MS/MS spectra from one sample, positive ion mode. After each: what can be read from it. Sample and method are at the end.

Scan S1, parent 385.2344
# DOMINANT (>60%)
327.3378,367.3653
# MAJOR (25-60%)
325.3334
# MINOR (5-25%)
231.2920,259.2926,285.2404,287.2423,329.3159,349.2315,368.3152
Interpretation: Tentative composition C22H34NaO4+. A better scan would help confirm this. Some main peaks are unassigned, so the spectrum may be mixed. It comes off at 26.9 min.

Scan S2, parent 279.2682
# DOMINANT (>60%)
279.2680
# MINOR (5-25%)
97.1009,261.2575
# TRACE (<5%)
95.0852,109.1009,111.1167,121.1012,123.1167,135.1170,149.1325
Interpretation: Tentatively the lipid FA 19:1 (C19H36O2, [M+H-H2O]+). It comes off at 27.0 min.
Fragment ions: 95.0852 C7H11+ (C12H24O lost) | 97.1009 C7H13+ (C12H22O lost) | 109.1009 C8H13+ (C11H22O lost) | 111.1167 C8H15+ (C11H20O lost) | 121.1012 C9H13+ (C10H22O lost) | 123.1167 C9H15+ (C10H20O lost) | 135.1170 C10H15+ (C9H20O lost) | 149.1325 C11H17+ (C8H18O lost) | 261.2575 C19H33+ (H2O lost) | 279.2680 precursor

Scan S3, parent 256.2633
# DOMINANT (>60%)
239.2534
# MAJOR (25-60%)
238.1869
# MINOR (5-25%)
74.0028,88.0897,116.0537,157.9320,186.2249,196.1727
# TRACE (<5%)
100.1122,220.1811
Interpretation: Tentative composition C16H34NO+. A better scan would help confirm this. Some main peaks are unassigned, so the spectrum may be mixed. It comes off at 27.1 min.

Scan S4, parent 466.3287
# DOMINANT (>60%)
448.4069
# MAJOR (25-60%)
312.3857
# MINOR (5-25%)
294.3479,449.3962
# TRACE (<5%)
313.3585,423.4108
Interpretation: The ion is C23H49NO6P+. A better scan would help confirm this. Some main peaks are unassigned, so the spectrum may be mixed. It comes off at 27.1 min.

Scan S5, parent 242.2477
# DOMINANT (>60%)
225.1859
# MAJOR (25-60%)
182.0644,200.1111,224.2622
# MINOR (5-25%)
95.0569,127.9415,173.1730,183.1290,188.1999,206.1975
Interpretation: The ion is C15H32NO+. A better scan would help confirm this. Some main peaks are unassigned, so the spectrum may be mixed. It comes off at 27.2 min.

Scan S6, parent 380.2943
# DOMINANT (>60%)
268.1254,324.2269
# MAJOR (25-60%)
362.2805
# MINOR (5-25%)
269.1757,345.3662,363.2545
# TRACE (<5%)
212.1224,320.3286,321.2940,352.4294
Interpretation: The ion is C26H38NO+. A better scan would help confirm this. Some main peaks are unassigned, so the spectrum may be mixed. It comes off at 27.2 min.

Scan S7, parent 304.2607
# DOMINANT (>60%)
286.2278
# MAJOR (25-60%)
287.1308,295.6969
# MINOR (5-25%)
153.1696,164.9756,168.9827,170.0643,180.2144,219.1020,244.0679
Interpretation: The ion is C18H35NNaO+. This ion alone may not settle the call. Some main peaks are unassigned, so the spectrum may be mixed. It comes off at 27.2 min.

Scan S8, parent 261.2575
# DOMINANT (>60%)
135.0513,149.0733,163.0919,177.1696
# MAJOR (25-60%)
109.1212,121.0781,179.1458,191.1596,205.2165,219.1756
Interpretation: The ion is C19H33+. A better scan would help confirm this. Some main peaks are unassigned, so the spectrum may be mixed. It comes off at 27.3 min.

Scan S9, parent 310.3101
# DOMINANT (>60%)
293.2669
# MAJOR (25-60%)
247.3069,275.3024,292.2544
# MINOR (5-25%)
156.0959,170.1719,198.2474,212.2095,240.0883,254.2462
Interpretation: Tentative composition C20H40NO+. A better scan would help confirm this. Some main peaks are unassigned, so the spectrum may be mixed. It comes off at 27.4 min.

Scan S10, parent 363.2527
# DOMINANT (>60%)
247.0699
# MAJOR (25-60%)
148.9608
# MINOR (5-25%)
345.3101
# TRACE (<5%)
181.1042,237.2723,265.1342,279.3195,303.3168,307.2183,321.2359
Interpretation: The ion is C22H35O4+. A better scan would help confirm this. Some main peaks are unassigned, so the spectrum may be mixed. It comes off at 27.4 min.

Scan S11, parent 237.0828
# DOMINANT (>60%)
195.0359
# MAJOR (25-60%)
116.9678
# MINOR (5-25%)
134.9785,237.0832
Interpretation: Reads as calcium adduct ion (CaC8H21O3S+). It comes off at 27.5 min.

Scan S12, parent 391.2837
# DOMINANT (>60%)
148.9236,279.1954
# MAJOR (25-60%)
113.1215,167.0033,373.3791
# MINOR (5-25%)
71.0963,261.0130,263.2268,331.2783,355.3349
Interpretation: Tentative composition C24H39O4+. Some main peaks are unassigned, so the spectrum may be mixed. It comes off at 27.6 min.

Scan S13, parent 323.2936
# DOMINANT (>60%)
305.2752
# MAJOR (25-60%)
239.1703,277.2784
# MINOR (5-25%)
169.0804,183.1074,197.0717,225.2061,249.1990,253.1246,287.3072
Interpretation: The ion is C21H39O2+. A better scan would help confirm this. Some main peaks are unassigned, so the spectrum may be mixed. It comes off at 27.6 min.

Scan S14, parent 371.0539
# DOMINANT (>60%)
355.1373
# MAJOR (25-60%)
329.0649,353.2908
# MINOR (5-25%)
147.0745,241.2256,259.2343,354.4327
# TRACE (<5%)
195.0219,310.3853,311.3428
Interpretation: Likely metal adduct ion. A better scan would help confirm this. It comes off at 27.6 min.

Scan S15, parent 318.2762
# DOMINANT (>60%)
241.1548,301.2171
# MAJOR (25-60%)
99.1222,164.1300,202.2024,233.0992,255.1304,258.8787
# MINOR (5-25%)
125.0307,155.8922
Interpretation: The ion is C19H37NNaO+. This ion alone may not settle the call. It comes off at 27.7 min.

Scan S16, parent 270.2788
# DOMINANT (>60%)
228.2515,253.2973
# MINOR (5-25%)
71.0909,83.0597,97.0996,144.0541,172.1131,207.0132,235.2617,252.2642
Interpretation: Tentative composition C17H36NO+. Some main peaks are unassigned, so the spectrum may be mixed. It comes off at 27.7 min.

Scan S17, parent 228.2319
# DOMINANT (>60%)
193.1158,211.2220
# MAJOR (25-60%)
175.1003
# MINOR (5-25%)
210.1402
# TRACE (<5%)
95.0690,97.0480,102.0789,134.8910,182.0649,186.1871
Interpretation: Tentative composition C14H30NO+. A better scan would help confirm this. Some main peaks are unassigned, so the spectrum may be mixed. It comes off at 27.7 min.

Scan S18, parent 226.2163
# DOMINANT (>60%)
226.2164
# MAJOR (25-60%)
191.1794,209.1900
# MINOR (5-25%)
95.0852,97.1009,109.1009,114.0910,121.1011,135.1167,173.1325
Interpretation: Tentatively the lipid FA 14:1 amide (C14H27NO, [M+H]+). It comes off at 27.7 min.
Fragment ions: 95.0852 C7H11+ (C7H17NO lost) | 97.1009 C7H13+ (C7H15NO lost) | 109.1009 C8H13+ (C6H15NO lost) | 114.0910 C6H12NO+ (C8H16 lost) | 121.1011 C9H13+ (C5H15NO lost) | 191.1794 C14H23+ (H2O + NH3 lost) | 209.1900 C14H25O+ (NH3 lost) | 226.2164 precursor

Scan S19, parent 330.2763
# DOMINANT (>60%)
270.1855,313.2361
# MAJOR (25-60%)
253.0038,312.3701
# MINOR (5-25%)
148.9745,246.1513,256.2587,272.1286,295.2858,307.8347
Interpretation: The ion is C20H37NNaO+. This ion alone may not settle the call. Some main peaks are unassigned, so the spectrum may be mixed. It comes off at 27.9 min.

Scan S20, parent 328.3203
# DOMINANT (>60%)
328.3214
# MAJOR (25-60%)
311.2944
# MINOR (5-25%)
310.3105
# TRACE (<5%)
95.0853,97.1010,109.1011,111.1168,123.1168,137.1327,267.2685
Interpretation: [M+H]+ of C20H41NO2; probably NAE 18:0, CCCCCCCCCCCCCCCCCC(=O)NCCO or a near isomer. It comes off at 27.9 min.
Candidates for C20H41NO2 [M+H]+, with the chance of each: NAE 18:0, CCCCCCCCCCCCCCCCCC(=O)NCCO (0.70) | none of these (0.30)
Fragment ions: 95.0853 C7H11+ | 97.1010 C7H13+ | 109.1011 C8H13+ | 267.2685 C18H35O+ (C2H7NO lost) | 310.3105 C20H40NO+ (H2O lost) | 311.2944 C20H39O2+ (NH3 lost) | 328.3214 precursor

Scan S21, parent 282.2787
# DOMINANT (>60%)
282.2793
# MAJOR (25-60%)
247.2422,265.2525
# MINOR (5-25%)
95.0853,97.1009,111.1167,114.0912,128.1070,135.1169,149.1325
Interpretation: Tentatively the lipid FA 18:1 amide (C18H35NO, [M+H]+). It comes off at 27.9 min.
Fragment ions: 95.0853 C7H11+ (C11H25NO lost) | 97.1009 C7H13+ (C11H23NO lost) | 111.1167 C8H15+ (C10H21NO lost) | 114.0912 C6H12NO+ (C12H24 lost) | 128.1070 C7H14NO+ (C11H22 lost) | 135.1169 C10H15+ (C8H21NO lost) | 149.1325 C11H17+ (C7H19NO lost) | 247.2422 C18H31+ (H2O + NH3 lost) | 265.2525 C18H33O+ (NH3 lost) | 282.2793 precursor

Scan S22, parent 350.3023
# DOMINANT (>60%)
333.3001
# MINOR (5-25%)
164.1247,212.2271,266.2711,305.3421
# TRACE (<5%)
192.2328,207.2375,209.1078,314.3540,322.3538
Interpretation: [M+Na]+ of C20H41NO2; probably NAE 18:0, CCCCCCCCCCCCCCCCCC(=O)NCCO or a near isomer. This ion alone may not settle the call. It comes off at 28.0 min.

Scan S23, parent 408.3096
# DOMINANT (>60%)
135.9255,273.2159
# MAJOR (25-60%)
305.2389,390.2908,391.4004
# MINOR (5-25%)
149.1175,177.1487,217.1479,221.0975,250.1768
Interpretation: Tentative composition C24H42NO4+. Some main peaks are unassigned, so the spectrum may be mixed. It comes off at 28.0 min.

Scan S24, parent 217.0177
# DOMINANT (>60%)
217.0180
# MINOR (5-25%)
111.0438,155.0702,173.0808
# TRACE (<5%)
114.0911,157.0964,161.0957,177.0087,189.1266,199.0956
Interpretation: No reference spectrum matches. No formula scored well. Small ions: 111.0438 C6H7O2+. It comes off at 28.0 min.

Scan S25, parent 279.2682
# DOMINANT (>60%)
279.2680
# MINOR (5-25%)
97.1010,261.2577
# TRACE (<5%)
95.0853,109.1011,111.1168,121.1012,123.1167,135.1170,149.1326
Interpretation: Tentatively the lipid FA 19:1 (C19H36O2, [M+H-H2O]+). It comes off at 28.1 min.
Fragment ions: 95.0853 C7H11+ (C12H24O lost) | 97.1010 C7H13+ (C12H22O lost) | 109.1011 C8H13+ (C11H22O lost) | 111.1168 C8H15+ (C11H20O lost) | 121.1012 C9H13+ (C10H22O lost) | 123.1167 C9H15+ (C10H20O lost) | 135.1170 C10H15+ (C9H20O lost) | 149.1326 C11H17+ (C8H18O lost) | 261.2577 C19H33+ (H2O lost) | 279.2680 precursor

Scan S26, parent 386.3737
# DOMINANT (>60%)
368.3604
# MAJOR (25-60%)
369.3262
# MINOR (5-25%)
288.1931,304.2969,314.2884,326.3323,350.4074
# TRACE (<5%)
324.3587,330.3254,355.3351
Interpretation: The ion is C22H48N3O2+. A better scan would help confirm this. It comes off at 28.1 min.

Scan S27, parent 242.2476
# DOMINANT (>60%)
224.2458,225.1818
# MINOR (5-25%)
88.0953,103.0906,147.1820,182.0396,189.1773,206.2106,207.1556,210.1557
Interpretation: Tentative composition C15H32NO+. A better scan would help confirm this. Some main peaks are unassigned, so the spectrum may be mixed. It comes off at 28.2 min.

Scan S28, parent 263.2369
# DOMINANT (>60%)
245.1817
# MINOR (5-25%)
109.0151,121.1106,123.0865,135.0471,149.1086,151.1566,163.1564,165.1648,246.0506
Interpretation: The ion is C18H31O+. A better scan would help confirm this. Some main peaks are unassigned, so the spectrum may be mixed. It comes off at 28.3 min.

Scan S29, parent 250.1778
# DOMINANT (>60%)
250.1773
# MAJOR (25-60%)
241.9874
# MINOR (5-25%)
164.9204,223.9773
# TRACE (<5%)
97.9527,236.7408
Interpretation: Likely inorganic or metal-containing ion. It comes off at 28.3 min.

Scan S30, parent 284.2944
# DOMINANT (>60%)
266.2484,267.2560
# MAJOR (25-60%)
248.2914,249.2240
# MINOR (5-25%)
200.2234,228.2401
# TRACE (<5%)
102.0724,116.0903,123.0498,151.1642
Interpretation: Tentative composition C18H38NO+. It comes off at 28.3 min.

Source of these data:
Species: Homo sapiens
Acquired on: LTQ Orbitrap Velos
Study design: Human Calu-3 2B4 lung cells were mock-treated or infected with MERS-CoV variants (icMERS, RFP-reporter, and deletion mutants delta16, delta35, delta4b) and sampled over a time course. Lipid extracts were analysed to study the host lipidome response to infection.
Run details: material: Calu-3 2B4 cells; time: 12 hours; method: lipidomics, positive mode; treatment: MERS-CoV expressing RFP infection
Dataset: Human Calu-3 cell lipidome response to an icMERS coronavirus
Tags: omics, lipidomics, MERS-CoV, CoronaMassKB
